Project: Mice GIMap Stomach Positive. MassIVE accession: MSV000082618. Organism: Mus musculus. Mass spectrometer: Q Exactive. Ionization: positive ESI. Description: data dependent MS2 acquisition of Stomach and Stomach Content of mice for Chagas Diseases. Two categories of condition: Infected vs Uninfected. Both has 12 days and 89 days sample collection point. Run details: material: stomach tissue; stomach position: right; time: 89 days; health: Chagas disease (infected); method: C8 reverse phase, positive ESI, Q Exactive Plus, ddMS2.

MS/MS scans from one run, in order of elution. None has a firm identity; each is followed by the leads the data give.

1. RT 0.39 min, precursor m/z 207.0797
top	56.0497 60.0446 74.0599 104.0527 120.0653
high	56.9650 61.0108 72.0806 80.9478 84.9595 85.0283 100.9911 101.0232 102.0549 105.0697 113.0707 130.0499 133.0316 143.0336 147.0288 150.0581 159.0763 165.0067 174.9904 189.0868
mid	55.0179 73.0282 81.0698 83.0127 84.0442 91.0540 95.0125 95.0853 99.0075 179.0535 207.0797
Likely Glycylmethionine, CSCCC(NC(=O)CN)C(=O)O or a close isomer (C7H14N2O3S, [M+H]+). (p = 0.84).
Assigned peaks: 207.0797 = C7H15N2O3S+ precursor; 159.0763 = C6H11N2O3+; 150.0581 = C5H12NO2S+; 133.0316 = C5H9O2S+; 130.0499 = C5H8NO3+; 120.0653 = C4H10NO3+; 113.0707 = C5H9N2O+; 104.0527 = C4H10NS+; 102.0549 = C4H8NO2+; 101.0232 = C4H5O3+; 99.0075 = C4H3O3+; 95.0853 = C7H11+; 95.0125 = C5H3O2+; 91.0540 = C7H7+; 85.0283 = C4H5O2+; 84.0442 = C4H6NO+; 83.0127 = C4H3O2+; 81.0698 = C6H9+; 74.0599 = C3H8NO+; 73.0282 = C3H5O2+; 72.0806 = C4H10N+; 61.0108 = C2H5S+; 60.0446 = C2H6NO+; 56.0497 = C3H6N+; 55.0179 = C3H3O+
Candidates for C7H14N2O3S [M+H]+, with the chance of each: Glycylmethionine, CSCCC(NC(=O)CN)C(=O)O (84%); other (16%)

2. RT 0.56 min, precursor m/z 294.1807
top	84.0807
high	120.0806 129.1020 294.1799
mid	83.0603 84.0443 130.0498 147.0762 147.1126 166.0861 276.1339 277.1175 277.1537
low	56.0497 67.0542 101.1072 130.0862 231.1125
[M+H]+ of C15H23N3O3; a weak lead is Lysylphenylalanine, NCCCCC(N)C(=O)NC(Cc1ccccc1)C(=O)O or something close to it. (p = 0.54).
Assigned peaks: 294.1799 = C15H24N3O3+ precursor; 277.1537 = C15H21N2O3+; 166.0861 = C9H12NO2+; 147.1126 = C6H15N2O2+; 147.0762 = C5H11N2O3+; 130.0498 = C5H8NO3+; 129.1020 = C6H13N2O+; 120.0806 = C8H10N+; 84.0807 = C5H10N+; 84.0443 = C4H6NO+; 83.0603 = C4H7N2+
Candidates for C15H23N3O3 [M+H]+, with the chance of each: Lysylphenylalanine, NCCCCC(N)C(=O)NC(Cc1ccccc1)C(=O)O (54%); phenylalanyllysine, NCCCCC(NC(=O)C(N)Cc1ccccc1)C(=O)O (5%); other (41%)

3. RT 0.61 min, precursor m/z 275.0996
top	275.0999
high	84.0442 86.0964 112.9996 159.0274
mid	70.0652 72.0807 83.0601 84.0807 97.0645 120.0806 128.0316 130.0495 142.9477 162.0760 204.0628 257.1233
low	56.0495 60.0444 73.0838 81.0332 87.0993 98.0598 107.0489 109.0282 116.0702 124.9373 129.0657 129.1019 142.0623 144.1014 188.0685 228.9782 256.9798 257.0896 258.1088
C12H16N2NaO4+; most likely C12H16N2O4 as [M+Na]+. No structure assigned. (p = 0.75).
Assigned peaks: 275.0999 = C12H16N2NaO4+ precursor; 204.0628 = C9H11NNaO3+; 162.0760 = C6H12NO4+; 130.0495 = C5H8NO3+; 129.1019 = C6H13N2O+; 128.0316 = C3H7NNaO3+; 120.0806 = C8H10N+; 116.0702 = C5H10NO2+; 109.0282 = C6H5O2+; 97.0645 = C6H9O+; 86.0964 = C5H12N+; 84.0807 = C5H10N+; 84.0442 = C4H6NO+; 83.0601 = C4H7N2+; 81.0332 = C5H5O+; 72.0807 = C4H10N+; 70.0652 = C4H8N+; 56.0495 = C3H6N+
Candidates for C12H16N2O4 [M+Na]+, with the chance of each: CC(N)C(=O)NC(Cc1ccc(O)cc1)C(=O)O (7%); H-Phe-Ser-OH, NC(Cc1ccccc1)C(=O)NC(CO)C(=O)O (3%); other (90%)

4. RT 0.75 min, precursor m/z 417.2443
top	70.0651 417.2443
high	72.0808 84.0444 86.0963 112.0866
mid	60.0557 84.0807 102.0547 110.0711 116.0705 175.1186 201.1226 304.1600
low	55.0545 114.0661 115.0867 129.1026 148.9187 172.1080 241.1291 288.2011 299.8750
[M+H]+ of C17H32N6O6; a weak lead is Arg-Ile-Glu, CCC(C)C(NC(=O)C(N)CCCN=C(N)N)C(=O)NC(CCC(=O)O)C(=O)O or something close to it. (p = 0.50).
Assigned peaks: 417.2443 = C17H33N6O6+ precursor; 304.1600 = C11H22N5O5+; 241.1291 = C10H17N4O3+; 201.1226 = C9H17N2O3+; 175.1186 = C6H15N4O2+; 129.1026 = C6H13N2O+; 116.0705 = C5H10NO2+; 112.0866 = C5H10N3+; 110.0711 = C5H8N3+; 102.0547 = C4H8NO2+; 86.0963 = C5H12N+; 84.0807 = C5H10N+; 84.0444 = C4H6NO+; 72.0808 = C4H10N+; 70.0651 = C4H8N+

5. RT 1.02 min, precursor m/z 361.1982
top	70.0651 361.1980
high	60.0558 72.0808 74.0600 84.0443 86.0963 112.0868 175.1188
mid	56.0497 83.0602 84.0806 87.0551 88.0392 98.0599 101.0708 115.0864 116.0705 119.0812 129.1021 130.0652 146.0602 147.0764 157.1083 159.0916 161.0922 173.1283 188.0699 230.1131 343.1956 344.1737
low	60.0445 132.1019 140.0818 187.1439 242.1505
Ion formula probably C17H25N6O3+. (p = 0.69).
Assigned peaks: 361.1980 = C17H25N6O3+ precursor; 188.0699 = C11H10NO2+; 175.1188 = C6H15N4O2+; 173.1283 = C8H17N2O2+; 161.0922 = C6H13N2O3+; 159.0916 = C10H11N2+; 157.1083 = C6H13N4O+; 147.0764 = C5H11N2O3+; 146.0602 = C9H8NO+; 140.0818 = C6H10N3O+; 132.1019 = C6H14NO2+; 130.0652 = C9H8N+; 129.1021 = C6H13N2O+; 119.0812 = C4H11N2O2+; 116.0705 = C5H10NO2+; 115.0864 = C5H11N2O+; 112.0868 = C5H10N3+; 101.0708 = C4H9N2O+; 98.0599 = C5H8NO+; 88.0392 = C3H6NO2+; 87.0551 = C3H7N2O+; 86.0963 = C5H12N+; 84.0806 = C5H10N+; 84.0443 = C4H6NO+; 83.0602 = C4H7N2+; 74.0600 = C3H8NO+; 72.0808 = C4H10N+; 70.0651 = C4H8N+; 56.0497 = C3H6N+
Candidates for C17H24N6O3 [M+H]+, with the chance of each: N=C(N)NCCCC(N)C(=O)NC(Cc1c[nH]c2ccccc12)C(=O)O (39%); tryptophylarginine, NC(N)=NCCCC(NC(=O)C(N)Cc1c[nH]c2ccccc12)C(=O)O (3%); other (58%)

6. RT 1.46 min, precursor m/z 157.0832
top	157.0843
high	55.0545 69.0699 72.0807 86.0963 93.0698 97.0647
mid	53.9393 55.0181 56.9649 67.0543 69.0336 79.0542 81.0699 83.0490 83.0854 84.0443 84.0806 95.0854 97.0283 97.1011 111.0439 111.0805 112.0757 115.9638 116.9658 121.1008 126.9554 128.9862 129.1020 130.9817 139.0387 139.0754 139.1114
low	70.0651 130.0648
Fragments with one fitting formula: 112.0757 C6H10NO+, 111.0439 C6H7O2+, 97.0283 C5H5O2+, 84.0806 C5H10N+, 84.0443 C4H6NO+, 83.0490 C5H7O+. Commonly read as 84.0806 (lysine or pipecolate immonium), 84.0443 (glutamate or glutamine fragment), though other structures fit. No confident formula. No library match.

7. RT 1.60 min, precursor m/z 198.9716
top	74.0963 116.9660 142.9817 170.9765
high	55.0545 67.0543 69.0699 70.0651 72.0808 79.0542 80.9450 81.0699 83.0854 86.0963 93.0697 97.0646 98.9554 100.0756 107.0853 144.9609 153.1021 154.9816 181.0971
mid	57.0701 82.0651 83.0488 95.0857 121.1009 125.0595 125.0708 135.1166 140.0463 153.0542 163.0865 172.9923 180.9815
Neutral losses: CO to 170.9765, CO2 to 154.9816. No confident formula. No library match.

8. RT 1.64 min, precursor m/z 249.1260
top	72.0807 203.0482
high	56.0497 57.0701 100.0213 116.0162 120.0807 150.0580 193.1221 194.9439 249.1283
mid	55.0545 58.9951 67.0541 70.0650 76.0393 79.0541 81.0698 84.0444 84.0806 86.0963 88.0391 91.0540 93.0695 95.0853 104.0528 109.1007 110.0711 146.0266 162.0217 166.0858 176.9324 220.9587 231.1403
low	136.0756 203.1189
Fragments with one fitting formula: 109.1007 C8H13+, 95.0853 C7H11+, 93.0695 C7H9+, 91.0540 C7H7+, 88.0391 C3H6NO2+, 86.0963 C5H12N+, 84.0806 C5H10N+, 84.0444 C4H6NO+, 81.0698 C6H9+, 79.0541 C6H7+, 76.0393 C2H6NO2+, 72.0807 C4H10N+, 70.0650 C4H8N+, 67.0541 C5H7+, 57.0701 C4H9+, 56.0497 C3H6N+, 55.0545 C4H7+. No confident formula. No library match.

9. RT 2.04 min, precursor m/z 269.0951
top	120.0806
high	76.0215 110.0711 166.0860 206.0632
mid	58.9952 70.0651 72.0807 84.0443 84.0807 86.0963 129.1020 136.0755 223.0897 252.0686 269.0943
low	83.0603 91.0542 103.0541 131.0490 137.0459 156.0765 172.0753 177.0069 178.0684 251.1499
[M+H]+ of C12H16N2O3S; a weak lead is Cysteinyl-phenylalanine, NC(CS)C(=O)NC(Cc1ccccc1)C(=O)O or something close to it. (p = 0.52).
Assigned peaks: 269.0943 = C12H17N2O3S+ precursor; 252.0686 = C12H14NO3S+; 223.0897 = C11H15N2OS+; 206.0632 = C11H12NOS+; 166.0860 = C9H12NO2+; 136.0755 = C8H10NO+; 129.1020 = C6H13N2O+; 120.0806 = C8H10N+; 86.0963 = C5H12N+; 84.0807 = C5H10N+; 84.0443 = C4H6NO+; 76.0215 = C2H6NS+; 72.0807 = C4H10N+; 70.0651 = C4H8N+; 58.9952 = C2H3S+
Candidates for C12H16N2O3S [M+H]+, with the chance of each: Cysteinyl-phenylalanine, NC(CS)C(=O)NC(Cc1ccccc1)C(=O)O (44%); other (56%)

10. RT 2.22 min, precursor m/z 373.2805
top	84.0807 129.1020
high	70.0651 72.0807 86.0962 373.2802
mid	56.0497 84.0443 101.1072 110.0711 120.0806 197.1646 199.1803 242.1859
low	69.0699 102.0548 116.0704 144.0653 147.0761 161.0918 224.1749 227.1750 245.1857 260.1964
[M+H]+ of C18H36N4O4; a weak lead is Lys-Ile-Leu, CCC(C)C(NC(=O)C(N)CCCCN)C(=O)NC(CC(C)C)C(=O)O or something close to it. (p = 0.52).
Assigned peaks: 373.2802 = C18H37N4O4+ precursor; 242.1859 = C12H24N3O2+; 199.1803 = C11H23N2O+; 197.1646 = C11H21N2O+; 129.1020 = C6H13N2O+; 120.0806 = C8H10N+; 110.0711 = C5H8N3+; 101.1072 = C5H13N2+; 86.0962 = C5H12N+; 84.0807 = C5H10N+; 84.0443 = C4H6NO+; 72.0807 = C4H10N+; 70.0651 = C4H8N+; 56.0497 = C3H6N+

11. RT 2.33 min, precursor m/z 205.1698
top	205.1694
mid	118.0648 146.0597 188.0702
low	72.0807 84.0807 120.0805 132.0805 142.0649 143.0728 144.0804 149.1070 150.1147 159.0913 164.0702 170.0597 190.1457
Fragments with one fitting formula: 149.1070 C9H13N2+, 132.0805 C9H10N+, 120.0805 C8H10N+, 118.0648 C8H8N+. No confident formula. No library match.

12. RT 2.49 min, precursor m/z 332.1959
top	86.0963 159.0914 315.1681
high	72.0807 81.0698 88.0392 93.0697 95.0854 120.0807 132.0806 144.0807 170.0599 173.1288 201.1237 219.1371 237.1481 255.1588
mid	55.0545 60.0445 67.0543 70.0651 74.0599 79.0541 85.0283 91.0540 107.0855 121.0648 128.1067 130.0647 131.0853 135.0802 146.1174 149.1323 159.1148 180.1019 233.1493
Ion formula probably C18H26N3O3+. (p = 0.68).
Assigned peaks: 237.1481 = C14H21O3+; 219.1371 = C14H19O2+; 201.1237 = C9H17N2O3+; 180.1019 = C10H14NO2+; 173.1288 = C8H17N2O2+; 170.0599 = C11H8NO+; 159.0914 = C10H11N2+; 149.1323 = C11H17+; 146.1174 = C7H16NO2+; 144.0807 = C10H10N+; 135.0802 = C9H11O+; 132.0806 = C9H10N+; 131.0853 = C10H11+; 130.0647 = C9H8N+; 128.1067 = C7H14NO+; 121.0648 = C8H9O+; 120.0807 = C8H10N+; 107.0855 = C8H11+; 95.0854 = C7H11+; 93.0697 = C7H9+; 91.0540 = C7H7+; 88.0392 = C3H6NO2+; 86.0963 = C5H12N+; 85.0283 = C4H5O2+; 81.0698 = C6H9+; 79.0541 = C6H7+; 74.0599 = C3H8NO+; 72.0807 = C4H10N+; 70.0651 = C4H8N+; 67.0543 = C5H7+; 60.0445 = C2H6NO+; 55.0545 = C4H7+
Candidates for C18H25N3O3 [M+H]+, with the chance of each: COC(=O)C(CC(C)C)NC(=O)C(N)Cc1c[nH]c2ccccc12 (9%); CCC(C)C(NC(=O)C(N)Cc1c[nH]c2ccccc12)C(=O)OC (in silico) (4%); other (87%)

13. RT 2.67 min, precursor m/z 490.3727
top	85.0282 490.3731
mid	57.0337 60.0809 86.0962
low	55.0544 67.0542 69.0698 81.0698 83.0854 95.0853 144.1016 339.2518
Ion formula probably C26H52NO7+. (p = 0.74).
Assigned peaks: 490.3731 = C26H52NO7+ precursor; 86.0962 = C5H12N+; 85.0282 = C4H5O2+; 60.0809 = C3H10N+; 57.0337 = C3H5O+

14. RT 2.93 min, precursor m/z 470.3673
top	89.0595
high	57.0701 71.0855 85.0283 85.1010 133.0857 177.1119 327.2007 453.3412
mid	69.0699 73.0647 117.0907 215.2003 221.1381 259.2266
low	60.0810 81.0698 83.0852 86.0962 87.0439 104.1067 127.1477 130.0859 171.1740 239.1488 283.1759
[M+NH4]+ of C23H48O8; a weak lead is CCCCCCCCCOCCOCCOCCOCCOCCOCCOCCO or something close to it. (p = 0.52).
Assigned peaks: 453.3412 = C23H49O8+; 327.2007 = C14H31O8+; 221.1381 = C10H21O5+; 215.2003 = C13H27O2+; 177.1119 = C8H17O4+; 133.0857 = C6H13O3+; 117.0907 = C6H13O2+; 89.0595 = C4H9O2+; 85.1010 = C6H13+; 85.0283 = C4H5O2+; 73.0647 = C4H9O+; 71.0855 = C5H11+; 69.0699 = C5H9+; 57.0701 = C4H9+
Candidates for C23H48O8 [M+NH4]+, with the chance of each: CCCCCCCCCOCCOCCOCCOCCOCCOCCOCCO (39%); other (61%)

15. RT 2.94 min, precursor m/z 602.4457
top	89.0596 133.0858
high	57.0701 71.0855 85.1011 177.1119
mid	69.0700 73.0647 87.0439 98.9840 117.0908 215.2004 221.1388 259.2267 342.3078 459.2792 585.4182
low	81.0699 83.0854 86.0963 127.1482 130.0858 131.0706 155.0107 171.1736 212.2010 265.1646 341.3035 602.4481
Tentatively CCCCCCCCCOCCOCCOCCOCCOCCOCCOCCOCCOCCOCCO (C29H60O11, [M+NH4]+). Class: Organooxygen compounds. (p = 0.59).
Assigned peaks: 602.4481 = C29H64NO11+ precursor; 585.4182 = C29H61O11+; 459.2792 = C20H43O11+; 259.2267 = C15H31O3+; 221.1388 = C10H21O5+; 215.2004 = C13H27O2+; 177.1119 = C8H17O4+; 133.0858 = C6H13O3+; 117.0908 = C6H13O2+; 89.0596 = C4H9O2+; 87.0439 = C4H7O2+; 85.1011 = C6H13+; 73.0647 = C4H9O+; 71.0855 = C5H11+; 69.0700 = C5H9+; 57.0701 = C4H9+
Candidates for C29H60O11 [M+NH4]+, with the chance of each: CCCCCCCCCOCCOCCOCCOCCOCCOCCOCCOCCOCCOCCO (59%); other (41%)

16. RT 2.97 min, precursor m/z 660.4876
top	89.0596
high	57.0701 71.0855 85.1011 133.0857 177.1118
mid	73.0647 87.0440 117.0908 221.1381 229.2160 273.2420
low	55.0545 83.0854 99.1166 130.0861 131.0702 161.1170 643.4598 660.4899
[M+NH4]+ of C32H66O12; a weak lead is CCCCCCCCCCOCCOCCOCCOCCOCCOCCOCCOCCOCCOCCOCCO or something close to it. Class: Organooxygen compounds. (p = 0.60).
Assigned peaks: 660.4899 = C32H70NO12+ precursor; 273.2420 = C16H33O3+; 229.2160 = C14H29O2+; 221.1381 = C10H21O5+; 177.1118 = C8H17O4+; 133.0857 = C6H13O3+; 117.0908 = C6H13O2+; 89.0596 = C4H9O2+; 87.0440 = C4H7O2+; 85.1011 = C6H13+; 73.0647 = C4H9O+; 71.0855 = C5H11+; 57.0701 = C4H9+
Candidates for C32H66O12 [M+NH4]+, with the chance of each: CCCCCCCCCCOCCOCCOCCOCCOCCOCCOCCOCCOCCOCCOCCO (60%); other (40%)
